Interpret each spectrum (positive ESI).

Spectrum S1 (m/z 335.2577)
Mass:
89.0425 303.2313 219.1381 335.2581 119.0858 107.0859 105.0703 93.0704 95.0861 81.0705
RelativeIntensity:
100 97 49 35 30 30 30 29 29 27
Ion C21H35O3+, likely [M+H]+ of C21H34O3; structure open. RT 653 s.
Annotated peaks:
335.2581: C21H35O3+ precursor
303.2313: C20H31O2+ (loss of CH4O)
219.1381: C14H19O2+ (loss of C7H16O)
119.0858: C9H11+
107.0859: C8H11+
105.0703: C8H9+
95.0861: C7H11+
93.0704: C7H9+
81.0705: C6H9+

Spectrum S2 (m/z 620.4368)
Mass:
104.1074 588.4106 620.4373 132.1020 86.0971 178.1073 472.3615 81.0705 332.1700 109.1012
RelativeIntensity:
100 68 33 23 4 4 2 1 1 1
Neutral losses: CH4O to 588.4106. Small ions: 132.1020 C6H14NO2+, 104.1074 C5H14NO+. Commonly read as 104.1074 (choline), though other structures fit. Formula candidates: C32H62NO10+ (score 0.71, explains 85%). RT 681 s.

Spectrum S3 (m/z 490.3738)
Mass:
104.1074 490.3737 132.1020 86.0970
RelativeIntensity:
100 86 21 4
Likely LDGCC 16:0, CCCCCCCCCCCCCCCC(=O)OCC(O)COC(OCC[N+](C)(C)C)C(=O)[O-] or a close isomer (C26H51NO7, [M+H]+). RT 628 s.
Annotated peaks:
490.3737: C26H52NO7+ precursor
132.1020: C6H14NO2+
104.1074: C5H14NO+
Candidates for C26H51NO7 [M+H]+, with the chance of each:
LDGCC 16:0, CCCCCCCCCCCCCCCC(=O)OCC(O)COC(OCC[N+](C)(C)C)C(=O)[O-] (0.84)
other (0.16)

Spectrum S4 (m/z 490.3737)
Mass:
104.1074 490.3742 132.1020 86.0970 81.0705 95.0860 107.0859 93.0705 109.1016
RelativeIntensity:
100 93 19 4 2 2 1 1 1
Likely LDGCC 16:0, CCCCCCCCCCCCCCCC(=O)OCC(O)COC(OCC[N+](C)(C)C)C(=O)[O-] or a close isomer (C26H51NO7, [M+H]+). RT 640 s.
Annotated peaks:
490.3742: C26H52NO7+ precursor
132.1020: C6H14NO2+
104.1074: C5H14NO+
Candidates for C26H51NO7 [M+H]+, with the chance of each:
LDGCC 16:0, CCCCCCCCCCCCCCCC(=O)OCC(O)COC(OCC[N+](C)(C)C)C(=O)[O-] (0.84)
other (0.16)

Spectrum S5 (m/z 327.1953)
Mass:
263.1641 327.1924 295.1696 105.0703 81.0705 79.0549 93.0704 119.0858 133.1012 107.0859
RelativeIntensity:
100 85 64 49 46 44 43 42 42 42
Neutral losses: CH4O to 295.1696. Formula candidates: C21H27O3+ (score 0.80, explains 84%). If C21H27O3+: fragment formulas: 295.1696 C20H23O2+, 263.1641 C16H23O3+, 119.0858 C9H11+, 107.0859 C8H11+, 105.0703 C8H9+, 93.0704 C7H9+, 81.0705 C6H9+, 79.0549 C6H7+. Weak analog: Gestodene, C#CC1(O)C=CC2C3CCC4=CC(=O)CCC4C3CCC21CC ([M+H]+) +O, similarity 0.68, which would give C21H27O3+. RT 630 s.

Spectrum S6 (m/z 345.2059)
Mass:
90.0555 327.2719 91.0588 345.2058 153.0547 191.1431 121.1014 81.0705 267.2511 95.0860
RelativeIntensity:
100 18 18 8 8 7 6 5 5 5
The ion is C21H29O4+. A better scan would help confirm this. Some main peaks are unassigned, so the spectrum may be mixed. RT 643 s.

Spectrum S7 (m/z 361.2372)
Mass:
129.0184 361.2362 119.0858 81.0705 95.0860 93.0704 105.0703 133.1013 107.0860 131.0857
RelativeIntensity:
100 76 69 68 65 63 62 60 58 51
Ion C22H33O4+, likely [M+H]+ of C22H32O4; structure open. RT 635 s.
Annotated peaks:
361.2362: C22H33O4+ precursor
129.0184: C5H5O4+
119.0858: C9H11+
107.0860: C8H11+
105.0703: C8H9+
95.0860: C7H11+
93.0704: C7H9+
81.0705: C6H9+
Candidates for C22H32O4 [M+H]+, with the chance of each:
Iloprost, CC#CCC(C)C(O)C=CC1C(O)CC2CC(=CCCCC(=O)O)CC21 (0.16)
other (0.84)

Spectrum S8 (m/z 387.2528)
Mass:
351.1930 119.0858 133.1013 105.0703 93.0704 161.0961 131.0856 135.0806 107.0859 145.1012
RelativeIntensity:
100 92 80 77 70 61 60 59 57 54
The ion is C24H35O4+. RT 631 s.
Annotated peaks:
161.0961: C11H13O+
119.0858: C9H11+
107.0859: C8H11+
105.0703: C8H9+
93.0704: C7H9+

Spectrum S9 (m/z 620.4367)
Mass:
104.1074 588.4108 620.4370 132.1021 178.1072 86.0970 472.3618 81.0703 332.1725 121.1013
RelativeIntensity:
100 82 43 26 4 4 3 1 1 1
Neutral losses: CH4O to 588.4108. Formula candidates: C32H62NO10+ (score 0.76, explains 83%). If C32H62NO10+: assigned ions: 588.4108 C31H58NO9+, 178.1072 C7H16NO4+. RT 676 s.

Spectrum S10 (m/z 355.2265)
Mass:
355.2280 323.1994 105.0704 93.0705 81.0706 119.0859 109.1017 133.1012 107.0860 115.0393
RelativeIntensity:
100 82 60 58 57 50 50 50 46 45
The ion is C23H31O3+. RT 656 s.
Annotated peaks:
355.2280: C23H31O3+ precursor
119.0859: C9H11+
115.0393: C5H7O3+
109.1017: C8H13+
107.0860: C8H11+
105.0704: C8H9+
93.0705: C7H9+
81.0706: C6H9+

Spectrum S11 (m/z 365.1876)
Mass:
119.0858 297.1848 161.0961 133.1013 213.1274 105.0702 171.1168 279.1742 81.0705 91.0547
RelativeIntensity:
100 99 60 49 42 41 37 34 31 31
Formula candidates: C20H30O4P+ (score 0.80, explains 95%); C21H30ClO3+ (score 0.15, explains 95%). The first would be C20H29O4P as [M+H]+. If C20H30O4P+: assigned ions: 279.1742 C20H23O+, 213.1274 C15H17O+, 171.1168 C13H15+, 161.0961 C11H13O+, 119.0858 C9H11+, 105.0702 C8H9+, 91.0547 C7H7+, 81.0705 C6H9+. RT 629 s.

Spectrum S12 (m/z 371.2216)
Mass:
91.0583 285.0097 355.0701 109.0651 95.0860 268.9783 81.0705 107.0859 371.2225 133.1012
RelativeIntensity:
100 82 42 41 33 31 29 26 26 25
The ion is C23H31O4+. RT 628 s.
Annotated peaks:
371.2225: C23H31O4+ precursor
109.0651: C7H9O+
107.0859: C8H11+
95.0860: C7H11+
81.0705: C6H9+

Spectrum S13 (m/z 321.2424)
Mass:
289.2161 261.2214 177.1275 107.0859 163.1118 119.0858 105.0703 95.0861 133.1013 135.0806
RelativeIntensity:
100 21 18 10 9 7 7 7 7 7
Ion C20H33O3+, likely [M+H]+ of C20H32O3; structure open. RT 653 s.
Annotated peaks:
289.2161: C19H29O2+ (loss of CH4O)
261.2214: C18H29O+ (loss of C2H4O2)
177.1275: C12H17O+ (loss of C8H16O2)
163.1118: C11H15O+ (loss of C9H18O2)
119.0858: C9H11+
107.0859: C8H11+
105.0703: C8H9+
95.0861: C7H11+

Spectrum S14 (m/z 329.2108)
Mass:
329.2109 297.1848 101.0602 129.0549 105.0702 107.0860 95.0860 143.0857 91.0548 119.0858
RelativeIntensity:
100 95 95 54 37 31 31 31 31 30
Tentatively the lipid FA 20:7;O methyl ester (C21H28O3, [M+H]+). RT 647 s.
Annotated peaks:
329.2109: C21H29O3+ precursor
297.1848: C20H25O2+ (loss of CH4O)
143.0857: C11H11+ (loss of C10H18O3)
129.0549: C6H9O3+
119.0858: C9H11+
107.0860: C8H11+
105.0702: C8H9+
101.0602: C5H9O2+
95.0860: C7H11+
91.0548: C7H7+

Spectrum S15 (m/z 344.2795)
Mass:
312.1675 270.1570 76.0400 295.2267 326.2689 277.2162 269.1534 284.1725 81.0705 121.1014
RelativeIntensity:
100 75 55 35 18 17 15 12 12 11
The ion is C19H38NO4+. Some main peaks are unassigned, so the spectrum may be mixed. RT 633 s.

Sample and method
Source given for the study: environmental samples
Mass spectrometer: Q Exactive
Material: seawater dissolved organic matter
Method: IODA acquisition, positive mode
Data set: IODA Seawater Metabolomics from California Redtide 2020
